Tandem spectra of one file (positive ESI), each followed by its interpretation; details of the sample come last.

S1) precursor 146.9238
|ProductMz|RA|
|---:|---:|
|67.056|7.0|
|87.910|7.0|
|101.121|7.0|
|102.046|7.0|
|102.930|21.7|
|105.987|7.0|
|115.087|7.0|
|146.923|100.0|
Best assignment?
Reads as inorganic or metal-containing ion. RT 0.2 min.

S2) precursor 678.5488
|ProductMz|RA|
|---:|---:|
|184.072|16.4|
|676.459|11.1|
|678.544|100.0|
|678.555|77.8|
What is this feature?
Likely the lipid PC O-29:0 (C37H76NO7P, [M+H]+). RT 7.5 min.
Fragment ions: 678.544 C37H77NO7P+ (precursor) | 184.072 C5H15NO4P+

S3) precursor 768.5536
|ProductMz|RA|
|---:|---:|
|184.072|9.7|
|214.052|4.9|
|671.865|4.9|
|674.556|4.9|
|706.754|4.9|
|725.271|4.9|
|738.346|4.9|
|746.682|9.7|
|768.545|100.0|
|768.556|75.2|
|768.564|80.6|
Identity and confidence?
Best ion formula, uncertain: C43H79NO8P+. RT 8.0 min.

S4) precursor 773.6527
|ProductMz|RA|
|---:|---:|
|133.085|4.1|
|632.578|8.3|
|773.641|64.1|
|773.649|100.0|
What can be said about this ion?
Best ion formula, uncertain: C44H90N2O6P+. A better scan would help confirm this. RT 13.4 min.

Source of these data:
Source: Homo sapiens
Preparation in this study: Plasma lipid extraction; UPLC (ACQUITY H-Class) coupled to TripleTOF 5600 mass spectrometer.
Study design: Plasma lipidomics of women with cervical intraepithelial neoplasia grades 1 and 2/3, cervical cancer, and healthy controls. The study asks how plasma lipids change along progression from normal to precancer to cancer.
Material: plasma
Dataset: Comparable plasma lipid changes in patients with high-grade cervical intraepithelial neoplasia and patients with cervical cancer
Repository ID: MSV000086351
